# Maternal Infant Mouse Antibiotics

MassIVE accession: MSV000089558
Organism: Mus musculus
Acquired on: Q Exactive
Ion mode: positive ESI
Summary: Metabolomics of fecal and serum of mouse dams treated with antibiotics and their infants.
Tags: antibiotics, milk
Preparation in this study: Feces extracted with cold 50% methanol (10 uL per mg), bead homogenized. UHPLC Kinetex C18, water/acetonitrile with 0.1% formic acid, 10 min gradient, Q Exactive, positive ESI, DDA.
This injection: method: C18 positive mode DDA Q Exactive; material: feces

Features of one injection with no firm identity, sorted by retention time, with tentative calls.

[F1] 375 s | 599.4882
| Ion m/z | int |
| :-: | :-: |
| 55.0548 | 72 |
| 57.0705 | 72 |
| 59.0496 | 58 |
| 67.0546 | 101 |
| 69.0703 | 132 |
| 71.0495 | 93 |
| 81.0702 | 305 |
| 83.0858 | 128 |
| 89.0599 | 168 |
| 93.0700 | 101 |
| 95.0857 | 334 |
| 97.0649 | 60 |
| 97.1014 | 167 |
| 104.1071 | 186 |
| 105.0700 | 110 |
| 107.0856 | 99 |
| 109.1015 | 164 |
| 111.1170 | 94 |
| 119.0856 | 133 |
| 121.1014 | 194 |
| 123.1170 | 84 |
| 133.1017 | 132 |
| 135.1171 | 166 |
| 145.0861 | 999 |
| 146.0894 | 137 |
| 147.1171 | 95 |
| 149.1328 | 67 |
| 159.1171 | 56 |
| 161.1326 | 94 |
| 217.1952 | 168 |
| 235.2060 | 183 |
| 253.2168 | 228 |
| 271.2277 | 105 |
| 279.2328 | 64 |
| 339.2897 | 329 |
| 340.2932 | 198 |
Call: Tentative composition C35H67O7+. Another ion of the same compound would help confirm this.
Peaks:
55.0548 C4H7+
57.0705 C4H9+
59.0496 C3H7O+
67.0546 C5H7+
69.0703 C5H9+
71.0495 C4H7O+
81.0702 C6H9+
83.0858 C6H11+
93.0700 C7H9+
95.0857 C7H11+
97.0649 C6H9O+
97.1014 C7H13+
105.0700 C8H9+
107.0856 C8H11+
109.1015 C8H13+
111.1170 C8H15+
119.0856 C9H11+
123.1170 C9H15+
145.0861 C7H13O3+
147.1171 C11H15+
149.1328 C11H17+
159.1171 C12H15+
161.1326 C12H17+
217.1952 C16H25+
235.2060 C16H27O+
253.2168 C16H29O2+
271.2277 C16H31O3+
279.2328 C18H31O2+
339.2897 C21H39O3+

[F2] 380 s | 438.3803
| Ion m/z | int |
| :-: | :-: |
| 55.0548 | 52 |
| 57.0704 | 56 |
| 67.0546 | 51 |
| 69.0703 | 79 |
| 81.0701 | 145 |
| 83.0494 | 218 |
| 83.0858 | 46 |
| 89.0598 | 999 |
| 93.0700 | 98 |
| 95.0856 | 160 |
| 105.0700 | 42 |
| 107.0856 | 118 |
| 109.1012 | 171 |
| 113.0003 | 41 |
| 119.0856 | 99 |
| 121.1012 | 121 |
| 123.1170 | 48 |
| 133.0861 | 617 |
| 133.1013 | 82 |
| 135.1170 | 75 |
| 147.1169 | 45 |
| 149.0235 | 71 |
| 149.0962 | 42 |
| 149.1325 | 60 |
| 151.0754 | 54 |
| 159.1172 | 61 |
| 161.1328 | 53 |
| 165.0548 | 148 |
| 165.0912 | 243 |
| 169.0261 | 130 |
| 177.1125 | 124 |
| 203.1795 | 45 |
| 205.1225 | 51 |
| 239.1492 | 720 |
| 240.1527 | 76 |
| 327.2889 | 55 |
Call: C23H52NO6+; most likely C23H48O6 as [M+NH4]+. No structure assigned. Class: Organooxygen compounds. This scan alone may not settle the call.
Structure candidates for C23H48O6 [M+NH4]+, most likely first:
2-[2-[2-[2-(2-tridecoxyethoxy)ethoxy]ethoxy]ethoxy]ethanol, CCCCCCCCCCCCCOCCOCCOCCOCCOCCO: 0.29
not listed: 0.71
Peaks:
55.0548 C4H7+
57.0704 C4H9+
67.0546 C5H7+
69.0703 C5H9+
81.0701 C6H9+
83.0494 C5H7O+
83.0858 C6H11+
93.0700 C7H9+
95.0856 C7H11+
105.0700 C8H9+
107.0856 C8H11+
109.1012 C8H13+
119.0856 C9H11+
123.1170 C9H15+
147.1169 C11H15+
149.0962 C10H13O+
149.1325 C11H17+
151.0754 C9H11O2+
159.1172 C12H15+
161.1328 C12H17+
165.0912 C10H13O2+
203.1795 C15H23+
239.1492 C10H23O6+
327.2889 C20H39O3+

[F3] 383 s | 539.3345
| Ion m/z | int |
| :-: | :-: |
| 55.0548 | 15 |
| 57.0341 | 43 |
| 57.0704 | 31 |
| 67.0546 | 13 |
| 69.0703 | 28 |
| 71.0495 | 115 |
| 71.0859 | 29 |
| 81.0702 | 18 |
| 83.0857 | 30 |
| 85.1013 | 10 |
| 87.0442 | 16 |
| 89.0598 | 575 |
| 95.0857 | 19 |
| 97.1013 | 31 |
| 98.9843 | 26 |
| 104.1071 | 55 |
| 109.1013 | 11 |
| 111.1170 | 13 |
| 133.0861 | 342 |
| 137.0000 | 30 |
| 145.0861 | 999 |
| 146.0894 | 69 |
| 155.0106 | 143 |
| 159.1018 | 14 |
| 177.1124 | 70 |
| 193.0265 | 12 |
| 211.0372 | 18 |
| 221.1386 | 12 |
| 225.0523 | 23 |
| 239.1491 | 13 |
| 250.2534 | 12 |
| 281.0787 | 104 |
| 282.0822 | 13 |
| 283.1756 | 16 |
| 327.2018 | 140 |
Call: Tentative composition C26H52O9P+.
Peaks:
57.0341 C3H5O+
71.0495 C4H7O+
89.0598 C4H9O2+
145.0861 C7H13O3+
155.0106 C3H8O5P+
177.1124 C8H17O4+
281.0787 C10H18O7P+
